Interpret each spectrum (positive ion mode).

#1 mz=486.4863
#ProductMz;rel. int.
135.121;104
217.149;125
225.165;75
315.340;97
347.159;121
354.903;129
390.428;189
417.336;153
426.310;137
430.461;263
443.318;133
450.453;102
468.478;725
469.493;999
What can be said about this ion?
Best ion formula, uncertain: C30H64NO3+. It comes off at 3681 s.

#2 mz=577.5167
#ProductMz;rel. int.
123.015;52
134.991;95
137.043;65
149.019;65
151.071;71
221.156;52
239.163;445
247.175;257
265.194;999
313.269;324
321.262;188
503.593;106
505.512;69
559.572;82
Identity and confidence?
Composition C37H69O4+; not identified further. This scan alone may not settle the call. It comes off at 3683 s.

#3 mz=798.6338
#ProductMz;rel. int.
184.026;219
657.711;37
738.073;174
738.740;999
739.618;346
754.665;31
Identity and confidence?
Best ion formula, uncertain: C46H89NO7P+. This scan alone may not settle the call. Some main peaks are unassigned, so the spectrum may be mixed. It comes off at 3687 s.

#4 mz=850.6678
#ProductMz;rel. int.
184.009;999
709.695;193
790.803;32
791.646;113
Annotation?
Best ion formula, uncertain: C50H93NO7P+. This scan alone may not settle the call. It comes off at 3688 s.

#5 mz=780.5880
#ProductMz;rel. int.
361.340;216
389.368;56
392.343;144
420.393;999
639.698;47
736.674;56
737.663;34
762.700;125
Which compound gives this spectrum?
Composition C45H83NO7P+; not identified further. This scan alone may not settle the call. It comes off at 3699 s.

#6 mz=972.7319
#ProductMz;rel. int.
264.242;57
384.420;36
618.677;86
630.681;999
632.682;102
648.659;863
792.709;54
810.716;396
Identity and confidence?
Composition C54H102NO13+; not identified further. Likely class: Sphingolipids. This scan alone may not settle the call. (p = 0.97). It comes off at 3700 s.
Assigned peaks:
- 648.659 C47H84+•
- 792.709 C49H94NO6+
- 810.716 C49H96NO7+

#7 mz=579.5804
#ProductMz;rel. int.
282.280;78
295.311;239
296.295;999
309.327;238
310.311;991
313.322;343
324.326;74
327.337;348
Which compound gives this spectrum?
[M+H]+ of C37H74N2O2; probably N-[2-(heptadecanoylamino)ethyl]octadecanamide, CCCCCCCCCCCCCCCCCC(=O)NCCNC(=O)CCCCCCCCCCCCCCCC or a near isomer. Likely class: Fatty Acyls. (p = 0.74). It comes off at 3703 s.
Assigned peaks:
- 282.280 C18H36NO+
- 295.311 C19H39N2+
- 296.295 C19H38NO+
- 309.327 C20H41N2+
- 310.311 C20H40NO+
- 313.322 C19H41N2O+
- 324.326 C21H42NO+
- 327.337 C20H43N2O+
Candidates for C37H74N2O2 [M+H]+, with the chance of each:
- N-[2-(heptadecanoylamino)ethyl]octadecanamide, CCCCCCCCCCCCCCCCCC(=O)NCCNC(=O)CCCCCCCCCCCCCCCC: 0.74
- none of these: 0.26

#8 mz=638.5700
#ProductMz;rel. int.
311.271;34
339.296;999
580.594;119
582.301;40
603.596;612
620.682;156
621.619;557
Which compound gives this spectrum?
Composition C39H76NO5+; not identified further. This scan alone may not settle the call. Some main peaks are unassigned, so the spectrum may be mixed. It comes off at 3704 s.

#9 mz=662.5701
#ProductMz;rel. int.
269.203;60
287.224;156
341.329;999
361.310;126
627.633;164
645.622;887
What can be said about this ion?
Composition C41H76NO5+; not identified further. Likely class: Glycerolipids. This scan alone may not settle the call. (p = 0.98). It comes off at 3708 s.
Assigned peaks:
- 287.224 C19H29NO+•
- 361.310 C24H41O2+

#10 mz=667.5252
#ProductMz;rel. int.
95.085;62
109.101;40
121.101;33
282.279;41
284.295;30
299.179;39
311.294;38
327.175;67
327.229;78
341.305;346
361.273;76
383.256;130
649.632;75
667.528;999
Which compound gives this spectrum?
Best ion formula, uncertain: C41H72NaO5+. It comes off at 3710 s.
Assigned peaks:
- 95.085 C7H11+
- 109.101 C8H13+
- 121.101 C9H13+
- 311.294 C20H39O2+
- 327.229 C20H32NaO2+
- 341.305 C21H41O3+
- 383.256 C23H36NaO3+
- 667.528 C41H72NaO5+ (precursor)

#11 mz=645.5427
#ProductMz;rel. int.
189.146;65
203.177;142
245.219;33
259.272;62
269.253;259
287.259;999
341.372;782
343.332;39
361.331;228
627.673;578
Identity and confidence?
Best ion formula, uncertain: C41H73O5+. This scan alone may not settle the call. Some main peaks are unassigned, so the spectrum may be mixed. It comes off at 3712 s.

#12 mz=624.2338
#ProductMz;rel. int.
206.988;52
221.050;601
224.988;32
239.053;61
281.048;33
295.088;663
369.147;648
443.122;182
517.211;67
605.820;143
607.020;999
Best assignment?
Reads as siloxane background ion. This scan alone may not settle the call. (p = 0.93). It comes off at 3718 s.

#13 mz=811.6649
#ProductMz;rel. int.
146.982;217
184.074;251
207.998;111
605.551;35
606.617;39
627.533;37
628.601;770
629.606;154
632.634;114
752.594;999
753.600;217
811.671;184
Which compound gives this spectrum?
Likely the lipid SM 40:0;O2 (C45H93N2O6P, [M+Na]+). This scan alone may not settle the call. (p = 0.71). It comes off at 3720 s.
Assigned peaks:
- 146.982 C2H5NaO4P+
- 207.998 C3H8NNaO6P+
- 752.594 C42H84NNaO6P+
- 811.671 C45H93N2NaO6P+ (precursor)

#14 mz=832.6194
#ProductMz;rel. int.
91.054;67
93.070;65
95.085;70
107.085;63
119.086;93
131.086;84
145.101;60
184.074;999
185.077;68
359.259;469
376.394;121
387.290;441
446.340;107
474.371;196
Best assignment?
Best ion formula, uncertain: C49H87NO7P+. (p = 0.59). It comes off at 3731 s.
Assigned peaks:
- 91.054 C7H7+
- 93.070 C7H9+
- 95.085 C7H11+
- 107.085 C8H11+
- 119.086 C9H11+
- 131.086 C10H11+
- 145.101 C11H13+
- 184.074 C5H15NO4P+
- 359.259 C23H35O3+
- 376.394 C26H50N+
- 387.290 C25H39O3+
- 446.340 C24H49NO4P+
- 474.371 C26H53NO4P+

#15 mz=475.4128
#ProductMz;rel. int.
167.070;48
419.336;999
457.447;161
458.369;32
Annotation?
Best ion formula, uncertain: C31H55O3+. This scan alone may not settle the call. Some main peaks are unassigned, so the spectrum may be mixed. It comes off at 3742 s.

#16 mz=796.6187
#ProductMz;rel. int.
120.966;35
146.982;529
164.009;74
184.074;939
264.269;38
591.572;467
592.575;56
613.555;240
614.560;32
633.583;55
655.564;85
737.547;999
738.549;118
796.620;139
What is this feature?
Best ion formula, uncertain: C44H88NNaO7P+. Likely class: Glycerophospholipids. (p = 0.80). It comes off at 3745 s.
Assigned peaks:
- 146.982 C2H5NaO4P+
- 164.009 C2H8NNaO4P+
- 737.547 C41H79NaO7P+
- 796.620 C44H88NNaO7P+ (precursor)

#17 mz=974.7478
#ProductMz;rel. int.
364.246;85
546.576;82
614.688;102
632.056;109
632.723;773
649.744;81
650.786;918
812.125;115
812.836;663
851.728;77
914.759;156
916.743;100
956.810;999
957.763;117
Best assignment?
Best ion formula, uncertain: C54H104NO13+. This scan alone may not settle the call. It comes off at 3750 s.

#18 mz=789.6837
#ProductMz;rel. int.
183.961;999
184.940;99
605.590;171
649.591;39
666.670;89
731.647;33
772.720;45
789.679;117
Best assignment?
Best ion formula, uncertain: C45H94N2O6P+. Another ion of the same compound would help confirm this. Some main peaks are unassigned, so the spectrum may be mixed. It comes off at 3754 s.

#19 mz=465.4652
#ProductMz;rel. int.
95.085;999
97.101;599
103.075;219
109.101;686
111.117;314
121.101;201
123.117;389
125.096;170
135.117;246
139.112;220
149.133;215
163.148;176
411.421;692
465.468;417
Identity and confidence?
Best ion formula, uncertain: C31H61O2+. Another ion of the same compound would help confirm this. (p = 0.72). It comes off at 3760 s.
Assigned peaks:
- 95.085 C7H11+
- 97.101 C7H13+
- 103.075 C5H11O2+
- 109.101 C8H13+
- 111.117 C8H15+
- 121.101 C9H13+
- 123.117 C9H15+
- 125.096 C8H13O+
- 135.117 C10H15+
- 139.112 C9H15O+
- 149.133 C11H17+
- 163.148 C12H19+
- 411.421 C27H55O2+
- 465.468 C31H61O2+ (precursor)

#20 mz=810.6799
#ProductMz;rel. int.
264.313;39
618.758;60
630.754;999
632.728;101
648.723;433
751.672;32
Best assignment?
Composition C48H92NO8+; not identified further. This scan alone may not settle the call. Some main peaks are unassigned, so the spectrum may be mixed. It comes off at 3763 s.

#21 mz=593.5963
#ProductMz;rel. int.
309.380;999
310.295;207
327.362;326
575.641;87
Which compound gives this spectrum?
Best ion formula, uncertain: C38H77N2O2+. This scan alone may not settle the call. Some main peaks are unassigned, so the spectrum may be mixed. It comes off at 3763 s.

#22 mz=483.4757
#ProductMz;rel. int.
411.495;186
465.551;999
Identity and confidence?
Best ion formula, uncertain: C31H63O3+. This scan alone may not settle the call. Some main peaks are unassigned, so the spectrum may be mixed. It comes off at 3764 s.

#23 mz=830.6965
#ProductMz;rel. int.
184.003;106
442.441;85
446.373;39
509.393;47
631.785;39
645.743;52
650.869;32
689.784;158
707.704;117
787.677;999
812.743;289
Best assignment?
Composition C48H97NO7P+; not identified further. This scan alone may not settle the call. It comes off at 3768 s.

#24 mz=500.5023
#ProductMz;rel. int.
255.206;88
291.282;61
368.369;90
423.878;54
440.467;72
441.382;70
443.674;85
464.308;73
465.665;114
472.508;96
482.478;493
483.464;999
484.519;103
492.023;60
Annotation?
Best ion formula, uncertain: C31H66NO3+. It comes off at 3768 s.

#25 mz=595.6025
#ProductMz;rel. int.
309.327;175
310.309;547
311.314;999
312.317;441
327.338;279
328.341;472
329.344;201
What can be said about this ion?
Best ion formula, uncertain: C38H77N2O2+. The selected precursor is its M+2 isotope peak. It comes off at 3769 s.

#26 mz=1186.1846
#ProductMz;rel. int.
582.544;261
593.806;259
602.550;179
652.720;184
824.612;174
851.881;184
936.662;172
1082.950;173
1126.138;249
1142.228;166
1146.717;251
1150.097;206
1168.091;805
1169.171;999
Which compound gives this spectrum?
Best ion formula, uncertain: C76H153N4O4+. Another ion of the same compound would help confirm this. It comes off at 3777 s.

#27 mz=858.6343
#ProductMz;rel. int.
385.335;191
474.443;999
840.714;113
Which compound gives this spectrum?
Tentatively the lipid PE 46:6 (C51H90NO8P, [M+H-H2O]+). (p = 0.56). It comes off at 3781 s.
Assigned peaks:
- 385.335 C26H43NO+•

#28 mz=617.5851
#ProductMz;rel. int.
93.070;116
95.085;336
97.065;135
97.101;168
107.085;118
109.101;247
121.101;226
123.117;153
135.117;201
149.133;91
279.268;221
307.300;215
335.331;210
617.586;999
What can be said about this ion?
Best ion formula, uncertain: C41H77O3+. This scan alone may not settle the call. (p = 0.75). It comes off at 3786 s.
Assigned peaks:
- 93.070 C7H9+
- 95.085 C7H11+
- 97.065 C6H9O+
- 97.101 C7H13+
- 107.085 C8H11+
- 109.101 C8H13+
- 121.101 C9H13+
- 123.117 C9H15+
- 135.117 C10H15+
- 149.133 C11H17+
- 279.268 C19H35O+
- 307.300 C21H39O+
- 335.331 C23H43O+
- 617.586 C41H77O3+ (precursor)

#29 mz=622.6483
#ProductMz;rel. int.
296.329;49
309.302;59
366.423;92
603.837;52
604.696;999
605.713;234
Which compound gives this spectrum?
Composition C41H84NO2+; not identified further. This scan alone may not settle the call. It comes off at 3794 s.

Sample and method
Source: Homo sapiens
MS platform: LTQ Orbitrap Velos
Preparation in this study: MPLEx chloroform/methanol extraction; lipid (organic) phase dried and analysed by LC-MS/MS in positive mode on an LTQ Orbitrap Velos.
Treatment: MERS-CoV delta35 mutant infection
Material: Calu-3 2B4 cells
Time: 12 hours
Method: lipidomics, positive mode
Study: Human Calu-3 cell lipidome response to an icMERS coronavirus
